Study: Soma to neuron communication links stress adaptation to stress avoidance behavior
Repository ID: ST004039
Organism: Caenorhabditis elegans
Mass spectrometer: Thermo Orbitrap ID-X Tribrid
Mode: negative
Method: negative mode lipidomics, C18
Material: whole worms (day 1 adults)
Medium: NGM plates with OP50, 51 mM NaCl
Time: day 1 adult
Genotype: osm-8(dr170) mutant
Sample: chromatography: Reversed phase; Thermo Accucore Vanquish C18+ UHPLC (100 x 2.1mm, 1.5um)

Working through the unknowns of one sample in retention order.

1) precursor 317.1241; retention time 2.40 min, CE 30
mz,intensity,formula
57.035,16,C3H5O-
59.014,100,C2H3O2-
67.076,12,
87.009,36,C3H3O3-
95.050,15,C6H7O-
99.045,38,C5H7O2-
133.113,13,
172.152,15,
235.976,20,
What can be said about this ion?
Ion formula C14H21O8-; adduct and structure open. A better scan would help confirm this. (p = 0.93) The spectrum may be mixed.

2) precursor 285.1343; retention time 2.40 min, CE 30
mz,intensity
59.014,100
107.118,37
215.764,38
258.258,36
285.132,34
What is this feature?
Ion formula probably C14H21O6-. The spectrum may be mixed.

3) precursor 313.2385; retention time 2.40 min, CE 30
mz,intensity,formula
52.962,19,
59.014,100,C2H3O2-
87.008,32,C3H3O3-
99.047,22,
305.225,19,
307.887,20,
313.239,63,precursor
What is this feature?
Ion formula C18H33O4-; adduct and structure open. A better scan would help confirm this. (p = 0.97) The spectrum may be mixed.

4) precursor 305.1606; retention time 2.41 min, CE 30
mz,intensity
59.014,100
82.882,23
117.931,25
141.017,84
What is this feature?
Ion formula C14H25O7-; adduct and structure open. A better scan would help confirm this. Much of the strong signal is not assigned to this ion. The spectrum may be mixed.

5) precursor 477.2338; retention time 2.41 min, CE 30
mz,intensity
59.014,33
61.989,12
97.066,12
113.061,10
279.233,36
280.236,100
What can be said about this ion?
Ion formula probably C22H37O11-. A better scan would help confirm this. Much of the strong signal is not assigned to this ion. The spectrum may be mixed.

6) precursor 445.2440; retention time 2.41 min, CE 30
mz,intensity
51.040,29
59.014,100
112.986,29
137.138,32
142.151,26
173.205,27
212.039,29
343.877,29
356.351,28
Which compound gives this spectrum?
Ion formula probably C22H37O9-. A better scan would help confirm this. Much of the strong signal is not assigned to this ion. The spectrum may be mixed.

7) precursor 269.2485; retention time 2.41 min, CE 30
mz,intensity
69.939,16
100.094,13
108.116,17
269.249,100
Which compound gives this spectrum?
Ion formula C17H33O2-; adduct and structure open. A better scan would help confirm this. The spectrum may be mixed.

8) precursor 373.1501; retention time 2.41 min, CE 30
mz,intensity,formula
59.014,100,C2H3O2-
87.009,19,C3H3O3-
113.061,22,C6H9O2-
225.006,23,
357.013,98,
Identity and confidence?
Ion formula probably C17H25O9-. A better scan would help confirm this. (p = 0.88) The spectrum may be mixed.
